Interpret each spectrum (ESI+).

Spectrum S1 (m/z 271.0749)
	140.016, 6147 [C6H6NOS+]
	166.031, 290
	182.026, 10000 [C8H8NO2S+ from *Sc1cc(NC(C)=O)ccc1O]
	208.042, 5093 [C10H10NO2S+ (CH5NO2 lost)]
	223.107, 370
	225.069, 823 [C10H13N2O2S+ (CH2O2 lost)]
	225.122, 248
	253.119, 252
	254.046, 536 [C11H12NO4S+ (NH3 lost)]
	271.073, 1181 [C11H15N2O4S+ (precursor)]
-> Likely 3-(Cystein-S-yl)paracetamol, CC(=O)Nc1ccc(O)c(SCC(N)C(=O)O)c1 (C11H14N2O4S, [M+H]+). (p = 0.75). tR 1.4 min.
Possible structures for C11H14N2O4S [M+H]+ (probability): 3-(Cystein-S-yl)paracetamol, CC(=O)Nc1ccc(O)c(SCC(N)C(=O)O)c1 0.75 | other 0.25

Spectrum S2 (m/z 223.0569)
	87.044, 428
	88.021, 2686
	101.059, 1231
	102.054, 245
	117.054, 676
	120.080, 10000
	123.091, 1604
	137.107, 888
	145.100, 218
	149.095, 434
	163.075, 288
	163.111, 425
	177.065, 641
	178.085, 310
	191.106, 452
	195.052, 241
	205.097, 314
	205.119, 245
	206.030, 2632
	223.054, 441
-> Tentative composition C7H15N2O2S2+. This spectrum alone may not be enough to confirm it. tR 1.8 min.

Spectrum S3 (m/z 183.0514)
	83.060, 246 [C4H7N2+ (C2N2O3 lost)]
	98.984, 66
	101.059, 81
	105.033, 53
	111.043, 65
	113.090, 56
	123.043, 75
	123.080, 110
	124.075, 115
	126.029, 372 [C4H4N3O2+ (C2H3NO lost)]
	127.015, 88
	137.095, 59
	151.073, 66
	155.056, 662 [C5H7N4O2+ (CO lost)]
	155.084, 61
	161.064, 155
	165.064, 117
	165.090, 102
	165.102, 115
	165.121, 69
	183.051, 10000 [C6H7N4O3+ (precursor)]
-> Ion C6H7N4O3+, likely [M+H]+ of C6H6N4O3; structure open. (p = 0.73). tR 1.0 min.
Possible structures for C6H6N4O3 [M+H]+ (probability): 1-methyluric acid, Cn1c(=O)[nH]c2[nH]c(=O)[nH]c2c1=O 0.21 | other 0.79

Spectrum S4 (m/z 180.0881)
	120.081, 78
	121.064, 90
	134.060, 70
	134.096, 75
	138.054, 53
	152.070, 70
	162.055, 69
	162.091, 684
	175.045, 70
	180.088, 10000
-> Tentative composition C7H10N5O+. This spectrum alone may not be enough to confirm it. tR 1.0 min.

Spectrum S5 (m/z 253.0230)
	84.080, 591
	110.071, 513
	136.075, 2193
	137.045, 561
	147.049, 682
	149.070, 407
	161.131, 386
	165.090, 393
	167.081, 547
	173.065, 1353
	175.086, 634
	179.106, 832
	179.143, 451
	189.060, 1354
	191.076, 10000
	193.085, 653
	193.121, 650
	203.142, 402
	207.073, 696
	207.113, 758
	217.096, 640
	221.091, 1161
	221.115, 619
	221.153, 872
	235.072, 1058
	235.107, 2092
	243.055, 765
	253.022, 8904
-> Losses from the precursor: SO3 to 173.065. Low-mass fragments fit 137.045 C5H5N4O+. tR 0.9 min.

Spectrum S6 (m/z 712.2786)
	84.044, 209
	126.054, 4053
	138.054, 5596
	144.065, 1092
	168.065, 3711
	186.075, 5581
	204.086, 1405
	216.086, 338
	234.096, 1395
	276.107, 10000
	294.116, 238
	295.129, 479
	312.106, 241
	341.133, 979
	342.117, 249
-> Low-mass fragments fit 168.065 C8H10NO3+, 144.065 C6H10NO3+, 138.054 C7H8NO2+, 126.054 C6H8NO2+. tR 1.3 min.

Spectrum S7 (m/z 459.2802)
	85.055, 203
	87.044, 536 [C4H7O2+]
	89.059, 10000 [C4H9O2+]
	107.070, 962 [C4H11O3+]
	131.070, 233
	133.085, 8662
	165.090, 214
	177.111, 1438 [C8H17O4+]
	229.942, 281
	246.055, 225
	257.777, 212
	264.983, 228
	297.108, 212
	365.398, 209
-> [M+H]+ of C20H42O11; probably decaethylene glycol, OCCOCCOCCOCCOCCOCCOCCOCCOCCOCCO or a near isomer. (p = 0.87). tR 0.1 min.
Possible structures for C20H42O11 [M+H]+ (probability): decaethylene glycol, OCCOCCOCCOCCOCCOCCOCCOCCOCCOCCO 0.45 | other 0.55

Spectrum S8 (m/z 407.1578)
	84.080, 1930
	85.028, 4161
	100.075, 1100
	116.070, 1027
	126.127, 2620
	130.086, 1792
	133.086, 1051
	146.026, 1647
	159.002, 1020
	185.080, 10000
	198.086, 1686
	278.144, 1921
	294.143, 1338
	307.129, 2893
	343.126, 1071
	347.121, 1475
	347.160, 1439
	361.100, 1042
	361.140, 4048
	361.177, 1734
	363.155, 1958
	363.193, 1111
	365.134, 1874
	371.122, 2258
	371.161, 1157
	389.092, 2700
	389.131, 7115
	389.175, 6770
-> Low-mass fragments fit 130.086 C6H12NO2+, 126.127 C8H16N+, 116.070 C5H10NO2+, 100.075 C5H10NO+, 85.028 C4H5O2+, 84.080 C5H10N+. tR 2.6 min.

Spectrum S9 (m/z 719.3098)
	116.070, 320
	126.054, 536 [C6H8NO2+]
	128.070, 995 [C6H10NO2+]
	138.054, 2305 [C7H8NO2+]
	144.065, 869 [C6H10NO3+]
	145.096, 218
	162.040, 303
	168.065, 1226 [C8H10NO3+]
	173.091, 10000 [C7H13N2O3+]
	186.075, 1355 [C8H12NO4+]
	197.066, 417 [C7H9N4O3+]
	199.107, 1426 [C9H15N2O3+]
	239.101, 2467 [C11H15N2O4+]
	244.128, 883 [C10H18N3O4+]
	245.112, 233
	258.096, 300
	262.139, 8047 [C10H20N3O5+]
	281.099, 319
	284.124, 850
	301.138, 4766
	302.133, 7275 [C12H20N3O6+]
	328.150, 1226 [C14H22N3O6+]
	329.134, 1902 [C15H17N6O3+]
	373.172, 648
	391.181, 2167 [C15H27N4O8+]
	427.180, 291
	445.190, 453
	534.236, 432
-> Ion C29H47N6O15+, likely [M+H]+ of C29H46N6O15; structure open. (p = 0.81). tR 2.0 min.
Possible structures (probability): CC(=O)NC1C(O)OC(CO)C(O)C1OC(C)C(=O)NC(C)C(=O)NC(CCC(=O)NC(CCCC(N)C(=O)O)C(=O)NC(C)C(=O)O)C(=O)O as [M+H-H2O]+ 0.06 | CC(=O)NC1C2OCC(O2)C(O)C1OC(C)C(=O)NC(C)C(=O)NC(CCC(=O)NC(CCCC(N)C(=O)O)C(=O)NC(C)C(=O)O)C(=O)O as [M+H]+ (in silico) 0.06 | CC(=O)NC1C2OCC(O2)C(O)C1OC(C)C(=O)NC(C)C(=O)NC(CCC(=O)O)C(=O)NC(CCCC(N)C(=O)O)C(=O)NC(C)C(=O)O as [M+H]+ 0.03 | other 0.85

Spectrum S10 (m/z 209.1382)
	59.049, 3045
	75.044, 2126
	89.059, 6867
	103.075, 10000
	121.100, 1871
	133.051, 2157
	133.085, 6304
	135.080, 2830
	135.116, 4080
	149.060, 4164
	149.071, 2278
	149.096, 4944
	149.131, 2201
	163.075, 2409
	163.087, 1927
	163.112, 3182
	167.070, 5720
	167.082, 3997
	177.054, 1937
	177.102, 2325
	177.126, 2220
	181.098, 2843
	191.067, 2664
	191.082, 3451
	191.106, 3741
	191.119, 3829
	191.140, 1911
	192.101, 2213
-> Ion C9H21O5+, likely [M+H]+ of C9H20O5; structure open. tR 2.1 min.

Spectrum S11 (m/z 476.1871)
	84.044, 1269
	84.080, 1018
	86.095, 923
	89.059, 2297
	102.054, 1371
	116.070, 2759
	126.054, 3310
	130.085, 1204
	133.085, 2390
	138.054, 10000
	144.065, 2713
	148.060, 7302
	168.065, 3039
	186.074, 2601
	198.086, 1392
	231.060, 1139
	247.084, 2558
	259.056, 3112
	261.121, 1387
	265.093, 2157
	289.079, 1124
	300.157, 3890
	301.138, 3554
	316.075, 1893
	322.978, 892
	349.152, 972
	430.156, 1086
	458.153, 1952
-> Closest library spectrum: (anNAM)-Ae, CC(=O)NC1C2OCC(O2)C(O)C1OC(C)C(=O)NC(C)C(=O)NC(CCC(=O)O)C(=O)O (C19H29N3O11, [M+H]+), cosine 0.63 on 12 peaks; too weak to name it. Low-mass fragments fit 168.065 C8H10NO3+, 148.060 C5H10NO4+, 144.065 C6H10NO3+, 138.054 C7H8NO2+, 130.085 C6H12NO2+, 126.054 C6H8NO2+, 116.070 C5H10NO2+, 89.059 C4H9O2+, 86.095 C5H12N+, 84.080 C5H10N+, 84.044 C4H6NO+. tR 2.3 min.

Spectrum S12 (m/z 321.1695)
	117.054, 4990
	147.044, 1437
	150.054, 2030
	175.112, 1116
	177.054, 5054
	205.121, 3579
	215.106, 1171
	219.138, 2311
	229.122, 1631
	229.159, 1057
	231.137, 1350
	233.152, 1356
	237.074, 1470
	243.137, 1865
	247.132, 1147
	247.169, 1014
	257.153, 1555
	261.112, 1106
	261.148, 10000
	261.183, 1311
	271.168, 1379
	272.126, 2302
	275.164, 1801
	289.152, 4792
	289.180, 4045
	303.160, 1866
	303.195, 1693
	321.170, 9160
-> Formula candidates: C18H25O5+ (score 0.87, explains 60%). Top candidate: [M+H]+ of C18H24O5. Under C18H25O5+: main product ions: 261.148 C16H21O3+, 261.112 C15H17O4+, 257.153 C17H21O2+, 247.169 C16H23O2+, 247.132 C15H19O3+, 243.137 C16H19O2+, 237.074 C12H13O5+, 233.152 C15H21O2+, 231.137 C15H19O2+, 229.122 C15H17O2+, 215.106 C14H15O2+, 205.121 C13H17O2+, 177.054 C10H9O3+, 175.112 C12H15O+, 147.044 C9H7O2+, 117.054 C5H9O3+. Losses from the precursor: C2H4O2 to 261.148, CH2O2 + H2O to 257.153, C2H2O3 to 247.169, C6H10O4 to 175.112. tR 0.1 min.

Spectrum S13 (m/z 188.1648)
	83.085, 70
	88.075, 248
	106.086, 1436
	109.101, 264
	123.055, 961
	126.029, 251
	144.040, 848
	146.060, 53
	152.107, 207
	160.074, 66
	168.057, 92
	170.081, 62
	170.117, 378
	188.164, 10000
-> Ion C10H22NO2+, likely [M+H]+ of C10H21NO2; structure open. tR 1.4 min.

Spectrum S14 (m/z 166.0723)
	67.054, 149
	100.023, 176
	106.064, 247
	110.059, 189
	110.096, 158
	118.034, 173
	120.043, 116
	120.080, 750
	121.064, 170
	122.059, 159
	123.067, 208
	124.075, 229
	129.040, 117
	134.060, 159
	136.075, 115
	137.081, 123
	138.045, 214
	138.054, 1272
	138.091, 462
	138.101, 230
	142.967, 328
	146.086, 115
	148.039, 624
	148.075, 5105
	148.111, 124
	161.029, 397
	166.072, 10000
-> Tentative composition C6H8N5O+. This spectrum alone may not be enough to confirm it. tR 0.8 min.

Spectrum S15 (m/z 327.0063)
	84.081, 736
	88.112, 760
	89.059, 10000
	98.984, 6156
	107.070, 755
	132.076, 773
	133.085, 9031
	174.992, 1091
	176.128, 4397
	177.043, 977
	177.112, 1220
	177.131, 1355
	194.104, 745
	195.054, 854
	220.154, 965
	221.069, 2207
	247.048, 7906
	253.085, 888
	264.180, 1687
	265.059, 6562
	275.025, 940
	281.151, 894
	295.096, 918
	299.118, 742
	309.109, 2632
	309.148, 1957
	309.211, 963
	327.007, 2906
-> Losses from the precursor: SO3 to 247.048. Low-mass fragments fit 107.070 C4H11O3+, 89.059 C4H9O2+, 88.112 C5H14N+, 84.081 C5H10N+. tR 1.2 min.

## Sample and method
Source given for the study: environmental samples
Acquired on: LTQ Orbitrap Elite
Site: Tijuana River
Setting: river water (Tijuana River)
Extract: PPL solid-phase extraction
Latitude and longitude as deposited: 32.55 N, 117.08 W
Method: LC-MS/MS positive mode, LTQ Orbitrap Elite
Material: seawater or river water
Data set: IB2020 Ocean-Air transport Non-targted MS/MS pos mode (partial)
